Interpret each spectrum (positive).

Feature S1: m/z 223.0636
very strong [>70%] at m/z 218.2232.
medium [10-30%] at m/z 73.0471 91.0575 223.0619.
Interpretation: Reads as metal adduct ion. A better scan would help confirm this. (p = 0.82). RT = 331 s

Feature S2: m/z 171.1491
very strong [>70%] at m/z 72.0450 [C3H6NO+ (loss of C6H13N)] 89.0714 [C3H9N2O+ (loss of C6H10)] 171.1492 [C9H19N2O+ (precursor)].
medium [10-30%] at m/z 83.0861 [C6H11+ (loss of C3H8N2O)] 100.1124 [C6H14N+ (loss of C3H5NO)].
weak [<10%] at m/z 55.0551 [C4H7+ (loss of C5H12N2O)].
Interpretation: Likely formula C9H18N2O ([M+H]+, ion C9H19N2O+). (p = 0.90). RT = 329 s.
Possible structures for C9H18N2O [M+H]+ (probability): 3-Cyclohexyl-1,1-dimethylurea, CN(C)C(=O)NC1CCCCC1: 0.28; something else: 0.72

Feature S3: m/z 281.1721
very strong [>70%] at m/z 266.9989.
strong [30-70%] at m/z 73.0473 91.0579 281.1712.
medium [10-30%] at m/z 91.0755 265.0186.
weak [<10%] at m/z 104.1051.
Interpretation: Reads as siloxane background ion. (p = 0.95). RT = 347 s

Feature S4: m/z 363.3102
very strong [>70%] at m/z 89.0602.
strong [30-70%] at m/z 57.0706 [C4H9+] 71.0861 [C5H11+] 217.9786.
medium [10-30%] at m/z 85.1016 [C6H13+] 133.0860.
weak [<10%] at m/z 73.0652 [C4H9O+] 107.0703 [C4H11O3+] 195.1227 [C8H19O5+ (loss of C12H24)] 303.3245.
Interpretation: [M+H]+ of C20H42O5; probably 3,6,9,12-Tetraoxatetracosan-1-ol, CCCCCCCCCCCCOCCOCCOCCOCCO or a near isomer. Class: Organooxygen compounds. (p = 0.88). RT = 356 s.
Possible structures for C20H42O5 [M+H]+ (probability): 3,6,9,12-Tetraoxatetracosan-1-ol, CCCCCCCCCCCCOCCOCCOCCOCCO: 0.88; something else: 0.12

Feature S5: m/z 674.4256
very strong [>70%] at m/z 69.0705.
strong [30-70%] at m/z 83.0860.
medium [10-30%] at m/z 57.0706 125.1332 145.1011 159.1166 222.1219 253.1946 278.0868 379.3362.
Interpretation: Fragments with one fitting formula: 145.1011 C11H13+, 125.1332 C9H17+, 83.0860 C6H11+. No formula scored well. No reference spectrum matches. RT = 348 s

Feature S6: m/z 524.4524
very strong [>70%] at m/z 74.0971.
medium [10-30%] at m/z 57.0706 [C4H9+].
weak [<10%] at m/z 71.0862 [C5H11+] 95.0859 [C7H11+].
Interpretation: The ion is C28H62NO7+. A better scan would help confirm this. (p = 0.92). RT = 355 s

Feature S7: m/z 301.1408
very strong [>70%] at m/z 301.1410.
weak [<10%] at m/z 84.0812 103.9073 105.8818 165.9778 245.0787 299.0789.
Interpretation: Neutral losses: C4H8 to 245.0787. Fragments with one fitting formula: 84.0812 C5H10N+. No formula scored well. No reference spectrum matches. RT = 351 s

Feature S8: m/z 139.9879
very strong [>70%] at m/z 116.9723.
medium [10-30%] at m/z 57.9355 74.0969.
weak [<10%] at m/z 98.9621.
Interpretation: Reads as inorganic or metal-containing ion. A better scan would help confirm this. (p = 0.78). RT = 330 s

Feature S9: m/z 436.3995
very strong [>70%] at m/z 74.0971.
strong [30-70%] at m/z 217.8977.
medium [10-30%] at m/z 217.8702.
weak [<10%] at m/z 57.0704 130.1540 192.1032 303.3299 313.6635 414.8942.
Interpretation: Fragments with one fitting formula: 74.0971 C4H12N+, 57.0704 C4H9+. No formula scored well. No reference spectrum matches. RT = 354 s

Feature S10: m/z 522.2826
very strong [>70%] at m/z 88.0398 [C3H6NO2+] 337.2737 [C21H37O3+ (loss of C3H8NO6P)].
strong [30-70%] at m/z 67.0549 [C5H7+] 81.0704 [C6H9+] 95.0859 [C7H11+] 98.9846 [H4O4P+] 106.0502 [C3H8NO3+].
medium [10-30%] at m/z 69.0705 [C5H9+] 155.0103 [C3H8O5P+] 218.0264.
Interpretation: Tentatively the lipid LPS 18:2 (C24H44NO9P, [M+H]+). (p = 0.65). RT = 352 s

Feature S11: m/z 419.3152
very strong [>70%] at m/z 71.0861 [C5H11+] 149.0232 [C8H5O3+].
strong [30-70%] at m/z 57.0706 [C4H9+] 85.1017 [C6H13+].
medium [10-30%] at m/z 217.9539 217.9740 217.9951 218.7682.
weak [<10%] at m/z 218.0241 415.4573.
Interpretation: Likely formula C26H42O4 ([M+H]+, ion C26H43O4+). Class: Benzene and substituted derivatives. A better scan would help confirm this. (p = 0.92). RT = 355 s.
Possible structures for C26H42O4 [M+H]+ (probability): Diisononyl phthalate, CC(C)CCCCCCOC(=O)c1ccccc1C(=O)OCCCCCCC(C)C: 0.30; Bis(3,5,5-trimethylhexyl) phthalate, CC(CCOC(=O)c1ccccc1C(=O)OCCC(C)CC(C)(C)C)CC(C)(C)C: 0.08; Maxacalcitol, C=C1C(=CC=C2CCCC3(C)C2CCC3C(C)OCCC(C)(C)O)CC(O)CC1O: 0.05; bis(2,4-dimethylheptyl) benzene-1,2-dicarboxylate, CCCC(C)CC(C)COC(=O)c1ccccc1C(=O)OCC(C)CC(C)CCC: 0.03; CC(C)CCCCCCCOC(=O)c1ccccc1C(=O)OCCCCCC(C)C: 0.03; something else: 0.51

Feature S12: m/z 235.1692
very strong [>70%] at m/z 235.1690 [C15H23O2+ (precursor)].
strong [30-70%] at m/z 57.0705 [C4H9+ (piece *C(C)(C)C)] 179.1065 [C11H15O2+ (piece *c1cc(C=O)cc(C(C)(C)C)c1O)].
weak [<10%] at m/z 89.9079 123.0443 [C7H7O2+ (loss of C8H16)] 128.0618 177.1791 209.2161 219.2441 224.2061.
Interpretation: Likely 3,5-Ditert-butyl-4-hydroxybenzaldehyde, CC(C)(C)c1cc(C=O)cc(C(C)(C)C)c1O (C15H22O2, [M+H]+). (p = 0.87). RT = 340 s.
Possible structures for C15H22O2 [M+H]+ (probability): 3,5-Ditert-butyl-4-hydroxybenzaldehyde, CC(C)(C)c1cc(C=O)cc(C(C)(C)C)c1O: 0.87; 3,5-Di-tert-butylsalicylaldehyde, CC(C)(C)c1cc(C=O)c(O)c(C(C)(C)C)c1: 0.06; something else: 0.07

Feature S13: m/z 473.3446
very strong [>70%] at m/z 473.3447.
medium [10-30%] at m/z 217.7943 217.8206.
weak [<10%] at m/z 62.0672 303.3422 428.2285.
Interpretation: Tentative composition C24H50NaO7+. This ion alone may not settle the call. RT = 352 s

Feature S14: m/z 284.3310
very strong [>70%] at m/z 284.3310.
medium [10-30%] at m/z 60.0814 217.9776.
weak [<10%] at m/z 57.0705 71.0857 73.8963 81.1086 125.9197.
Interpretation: The ion is C19H42N+. RT = 346 s

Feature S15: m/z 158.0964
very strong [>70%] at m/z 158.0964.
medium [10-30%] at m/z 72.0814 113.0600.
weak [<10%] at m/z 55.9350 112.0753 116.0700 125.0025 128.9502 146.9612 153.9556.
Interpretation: Tentative composition C11H12N+. Possibly formed in the source. RT = 340 s

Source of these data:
Organisms in the study include: Botrytis cinerea, Bacillus subtilis
Mass spectrometer: Q Exactive HF
Method: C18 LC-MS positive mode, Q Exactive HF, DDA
Project: Botrytis-Bacillus - Interaction
Keywords: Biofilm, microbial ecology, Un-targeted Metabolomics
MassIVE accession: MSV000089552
